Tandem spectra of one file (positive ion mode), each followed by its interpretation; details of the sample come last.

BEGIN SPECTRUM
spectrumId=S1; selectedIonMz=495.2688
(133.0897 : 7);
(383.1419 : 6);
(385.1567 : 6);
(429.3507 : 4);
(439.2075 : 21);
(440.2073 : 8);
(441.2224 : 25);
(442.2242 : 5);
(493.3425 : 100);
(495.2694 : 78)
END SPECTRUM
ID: Ion formula probably C30H40O4P+. This scan alone may not settle the call. Retention 8.0 min.

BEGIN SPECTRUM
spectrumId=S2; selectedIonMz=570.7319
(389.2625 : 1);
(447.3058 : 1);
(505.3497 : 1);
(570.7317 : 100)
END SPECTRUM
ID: Reads as inorganic or metal-containing ion. This scan alone may not settle the call. Confidence 0.77. Retention 10.0 min.

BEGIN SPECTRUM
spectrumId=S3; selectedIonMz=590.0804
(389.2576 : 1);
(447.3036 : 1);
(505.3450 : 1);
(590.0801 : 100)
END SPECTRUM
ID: Reads as inorganic or metal-containing ion. This scan alone may not settle the call. Confidence 0.78. Retention 10.2 min.

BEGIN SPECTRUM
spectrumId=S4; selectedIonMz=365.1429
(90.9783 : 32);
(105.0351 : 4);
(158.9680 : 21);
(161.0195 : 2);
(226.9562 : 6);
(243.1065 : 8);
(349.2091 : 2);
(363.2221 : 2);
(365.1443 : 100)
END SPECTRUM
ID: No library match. Ranked ion formulas (unconfirmed): C13H26NaO10+ 0.12. Retention 10.9 min.

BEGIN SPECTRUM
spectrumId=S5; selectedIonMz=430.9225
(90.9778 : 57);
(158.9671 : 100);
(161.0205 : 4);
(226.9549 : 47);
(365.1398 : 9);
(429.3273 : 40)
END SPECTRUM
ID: Reads as inorganic or metal-containing ion. Confidence 0.80. Retention 10.9 min.

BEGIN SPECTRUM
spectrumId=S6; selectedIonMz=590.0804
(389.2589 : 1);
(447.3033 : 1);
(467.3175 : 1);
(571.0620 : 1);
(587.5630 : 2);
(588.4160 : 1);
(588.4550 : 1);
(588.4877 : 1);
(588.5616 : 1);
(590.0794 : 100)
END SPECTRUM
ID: Reads as inorganic or metal-containing ion. This scan alone may not settle the call. Confidence 0.69. Retention 10.2 min.

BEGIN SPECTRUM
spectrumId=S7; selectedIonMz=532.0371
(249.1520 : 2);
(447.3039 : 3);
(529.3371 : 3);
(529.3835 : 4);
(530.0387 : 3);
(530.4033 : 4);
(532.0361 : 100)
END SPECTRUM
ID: Reads as inorganic or metal-containing ion. This scan alone may not settle the call. Confidence 0.73. Retention 9.6 min.

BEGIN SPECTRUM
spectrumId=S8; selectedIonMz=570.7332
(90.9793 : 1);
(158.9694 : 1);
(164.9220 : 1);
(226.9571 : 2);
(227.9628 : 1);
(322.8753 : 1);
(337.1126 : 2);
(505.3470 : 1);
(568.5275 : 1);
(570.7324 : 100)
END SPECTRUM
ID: Reads as inorganic or metal-containing ion. This scan alone may not settle the call. Confidence 0.73. Retention 9.9 min.

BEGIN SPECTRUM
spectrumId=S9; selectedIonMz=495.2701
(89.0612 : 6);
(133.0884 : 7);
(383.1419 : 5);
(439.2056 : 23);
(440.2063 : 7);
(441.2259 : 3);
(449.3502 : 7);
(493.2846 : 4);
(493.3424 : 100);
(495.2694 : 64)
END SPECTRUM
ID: Ion formula probably C30H40O4P+. This scan alone may not settle the call. Retention 8.0 min.

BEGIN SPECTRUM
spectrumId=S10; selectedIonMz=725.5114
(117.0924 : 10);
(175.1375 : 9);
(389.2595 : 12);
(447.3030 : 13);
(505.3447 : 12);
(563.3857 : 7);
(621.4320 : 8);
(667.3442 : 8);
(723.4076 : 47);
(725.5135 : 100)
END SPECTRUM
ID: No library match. Formula: undetermined. Retention 9.3 min.

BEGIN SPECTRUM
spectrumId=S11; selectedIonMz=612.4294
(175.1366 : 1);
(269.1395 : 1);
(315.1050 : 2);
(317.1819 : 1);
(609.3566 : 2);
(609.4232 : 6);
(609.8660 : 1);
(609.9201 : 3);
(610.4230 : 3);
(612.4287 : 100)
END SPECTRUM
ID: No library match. Formula: undetermined. Retention 8.3 min.

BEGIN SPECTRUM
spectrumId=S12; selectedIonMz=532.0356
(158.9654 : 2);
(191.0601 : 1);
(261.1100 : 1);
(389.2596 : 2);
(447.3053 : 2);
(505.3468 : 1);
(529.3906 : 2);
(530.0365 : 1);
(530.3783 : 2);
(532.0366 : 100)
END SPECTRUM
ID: Reads as inorganic or metal-containing ion. This scan alone may not settle the call. Confidence 0.71. Retention 9.6 min.

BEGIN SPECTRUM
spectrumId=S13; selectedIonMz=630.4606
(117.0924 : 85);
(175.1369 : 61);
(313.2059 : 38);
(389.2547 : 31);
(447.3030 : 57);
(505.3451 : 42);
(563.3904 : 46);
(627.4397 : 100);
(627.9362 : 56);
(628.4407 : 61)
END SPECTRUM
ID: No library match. Formula: undetermined. Retention 8.5 min.

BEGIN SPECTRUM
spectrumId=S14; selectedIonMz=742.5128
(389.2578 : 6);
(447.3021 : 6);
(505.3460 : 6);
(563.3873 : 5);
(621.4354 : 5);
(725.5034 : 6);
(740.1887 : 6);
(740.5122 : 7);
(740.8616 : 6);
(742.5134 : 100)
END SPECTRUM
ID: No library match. Formula: undetermined. Retention 9.5 min.

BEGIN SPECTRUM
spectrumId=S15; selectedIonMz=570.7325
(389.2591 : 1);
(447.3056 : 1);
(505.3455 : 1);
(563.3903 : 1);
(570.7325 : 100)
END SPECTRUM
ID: Reads as inorganic or metal-containing ion. This scan alone may not settle the call. Confidence 0.74. Retention 10.1 min.

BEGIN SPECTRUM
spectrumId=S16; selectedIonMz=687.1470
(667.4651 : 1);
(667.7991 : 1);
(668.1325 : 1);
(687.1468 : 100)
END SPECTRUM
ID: Reads as inorganic or metal-containing ion. This scan alone may not settle the call. Confidence 0.53. Retention 11.5 min.

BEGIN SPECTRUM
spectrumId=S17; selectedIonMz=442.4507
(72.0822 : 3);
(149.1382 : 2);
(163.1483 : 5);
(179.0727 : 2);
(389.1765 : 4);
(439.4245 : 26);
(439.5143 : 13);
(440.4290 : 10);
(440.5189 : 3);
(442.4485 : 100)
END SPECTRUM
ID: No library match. Formula: undetermined. Fragments with one fitting formula: 149.1382 C5H17N4O+, 72.0822 C4H10N+. Retention 9.4 min.

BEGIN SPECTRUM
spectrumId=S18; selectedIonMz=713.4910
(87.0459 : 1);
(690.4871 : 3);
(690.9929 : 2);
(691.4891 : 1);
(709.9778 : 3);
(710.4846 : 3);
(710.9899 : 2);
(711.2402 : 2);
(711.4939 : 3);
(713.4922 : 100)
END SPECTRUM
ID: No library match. Formula: undetermined. Fragments with one fitting formula: 87.0459 C4H7O2+. Retention 9.4 min.

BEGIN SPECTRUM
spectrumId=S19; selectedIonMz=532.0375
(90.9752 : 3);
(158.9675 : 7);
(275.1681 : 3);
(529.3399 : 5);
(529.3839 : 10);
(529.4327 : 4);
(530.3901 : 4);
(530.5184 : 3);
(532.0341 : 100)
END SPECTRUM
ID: Reads as inorganic or metal-containing ion. This scan alone may not settle the call. Confidence 0.72. Retention 9.6 min.

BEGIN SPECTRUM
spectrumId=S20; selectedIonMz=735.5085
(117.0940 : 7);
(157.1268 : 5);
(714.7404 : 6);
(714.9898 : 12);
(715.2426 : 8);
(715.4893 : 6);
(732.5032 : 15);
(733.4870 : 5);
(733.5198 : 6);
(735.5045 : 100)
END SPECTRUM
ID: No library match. Formula: undetermined. Retention 9.5 min.

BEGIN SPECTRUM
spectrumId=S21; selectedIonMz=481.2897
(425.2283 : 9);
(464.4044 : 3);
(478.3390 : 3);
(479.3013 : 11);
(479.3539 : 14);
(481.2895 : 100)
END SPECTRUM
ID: Ion formula probably C32H37N2O2+. This scan alone may not settle the call. Retention 8.2 min.

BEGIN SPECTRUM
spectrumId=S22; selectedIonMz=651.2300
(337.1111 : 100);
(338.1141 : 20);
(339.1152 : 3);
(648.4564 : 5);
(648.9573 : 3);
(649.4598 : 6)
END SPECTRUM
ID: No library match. Ranked ion formulas (unconfirmed): C31H39O15+ 0.23. Retention 9.0 min.

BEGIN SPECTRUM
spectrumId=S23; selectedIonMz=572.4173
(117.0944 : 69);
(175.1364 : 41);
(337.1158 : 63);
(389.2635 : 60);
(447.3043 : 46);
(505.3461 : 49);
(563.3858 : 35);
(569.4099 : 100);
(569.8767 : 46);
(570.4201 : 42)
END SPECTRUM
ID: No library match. Formula: undetermined. Retention 8.1 min.

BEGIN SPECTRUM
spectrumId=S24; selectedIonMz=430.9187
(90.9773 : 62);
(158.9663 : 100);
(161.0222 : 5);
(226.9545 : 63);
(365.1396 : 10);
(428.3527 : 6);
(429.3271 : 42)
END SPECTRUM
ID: Reads as inorganic or metal-containing ion. Confidence 0.80. Retention 11.5 min.

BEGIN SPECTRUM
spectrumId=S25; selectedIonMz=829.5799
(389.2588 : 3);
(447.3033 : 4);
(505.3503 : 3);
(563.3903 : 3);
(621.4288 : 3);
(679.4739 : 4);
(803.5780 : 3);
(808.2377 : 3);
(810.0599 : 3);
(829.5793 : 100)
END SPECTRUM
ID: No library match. Formula: undetermined. Retention 10.1 min.

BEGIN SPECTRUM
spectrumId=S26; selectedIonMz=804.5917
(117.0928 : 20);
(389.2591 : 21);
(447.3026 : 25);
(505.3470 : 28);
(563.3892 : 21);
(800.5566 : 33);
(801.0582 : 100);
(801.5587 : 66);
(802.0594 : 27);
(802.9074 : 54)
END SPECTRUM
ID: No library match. Formula: undetermined. Fragments with one fitting formula: 117.0928 C6H13O2+. Retention 9.9 min.

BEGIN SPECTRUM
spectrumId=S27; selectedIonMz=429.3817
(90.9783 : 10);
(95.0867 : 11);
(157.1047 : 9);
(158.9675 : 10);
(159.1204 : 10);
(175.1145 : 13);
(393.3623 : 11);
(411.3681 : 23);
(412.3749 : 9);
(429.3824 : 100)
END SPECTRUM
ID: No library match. Formula: undetermined. Neutral losses: H2O to 411.3681, 2 H2O to 393.3623. Fragments with one fitting formula: 95.0867 C7H11+. Retention 9.4 min.

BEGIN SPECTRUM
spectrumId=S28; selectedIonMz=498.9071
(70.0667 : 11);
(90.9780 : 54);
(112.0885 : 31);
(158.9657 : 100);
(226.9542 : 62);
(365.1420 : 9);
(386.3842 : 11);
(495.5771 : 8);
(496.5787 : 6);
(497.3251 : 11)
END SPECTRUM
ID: Reads as inorganic or metal-containing ion. Confidence 0.80. Retention 11.5 min.

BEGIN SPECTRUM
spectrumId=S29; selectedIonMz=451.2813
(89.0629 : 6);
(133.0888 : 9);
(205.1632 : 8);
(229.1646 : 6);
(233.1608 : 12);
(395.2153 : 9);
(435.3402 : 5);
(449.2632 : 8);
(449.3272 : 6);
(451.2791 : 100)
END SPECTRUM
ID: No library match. Formula: undetermined. Neutral losses: C4H8 to 395.2153. Retention 7.8 min.

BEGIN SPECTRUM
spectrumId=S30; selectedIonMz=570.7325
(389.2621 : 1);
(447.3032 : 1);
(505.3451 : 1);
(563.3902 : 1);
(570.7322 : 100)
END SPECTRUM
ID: Reads as inorganic or metal-containing ion. This scan alone may not settle the call. Confidence 0.74. Retention 10.1 min.

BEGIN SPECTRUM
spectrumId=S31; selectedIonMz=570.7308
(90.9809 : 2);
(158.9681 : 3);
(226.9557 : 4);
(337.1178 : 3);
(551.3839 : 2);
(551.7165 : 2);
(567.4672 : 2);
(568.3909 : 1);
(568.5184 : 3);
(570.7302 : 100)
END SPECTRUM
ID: Reads as inorganic or metal-containing ion. This scan alone may not settle the call. Confidence 0.76. Retention 9.9 min.

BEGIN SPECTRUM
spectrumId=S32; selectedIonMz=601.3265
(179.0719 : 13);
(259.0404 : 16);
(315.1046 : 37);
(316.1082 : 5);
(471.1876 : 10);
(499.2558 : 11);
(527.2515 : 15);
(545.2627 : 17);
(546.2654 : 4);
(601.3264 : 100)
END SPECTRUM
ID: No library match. Ranked ion formulas (unconfirmed): C30H49O12+ 0.10. Neutral losses: C4H8 to 545.2627. Retention 8.2 min.

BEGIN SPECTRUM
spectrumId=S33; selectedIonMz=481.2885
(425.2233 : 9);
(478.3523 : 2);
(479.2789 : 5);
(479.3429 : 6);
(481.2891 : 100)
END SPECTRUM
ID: Ion formula probably C32H37N2O2+. This scan alone may not settle the call. Retention 8.2 min.

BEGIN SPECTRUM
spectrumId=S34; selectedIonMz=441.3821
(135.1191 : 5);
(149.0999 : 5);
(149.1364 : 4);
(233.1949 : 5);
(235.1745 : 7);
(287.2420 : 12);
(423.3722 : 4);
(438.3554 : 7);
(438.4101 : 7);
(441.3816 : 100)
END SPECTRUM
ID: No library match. Formula: undetermined. Neutral losses: H2O to 423.3722. Retention 8.9 min.

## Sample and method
Species: Homo sapiens
MS platform: impact
Preparation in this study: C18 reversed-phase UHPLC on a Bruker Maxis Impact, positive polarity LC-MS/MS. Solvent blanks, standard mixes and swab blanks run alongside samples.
This injection: material: Stool; method: C18 RP-UHPLC, positive mode, Bruker Maxis Impact
Data set: SEED - Disease-associated microbial species, for disease diagnosis and preventionof Type I diabetes
MassIVE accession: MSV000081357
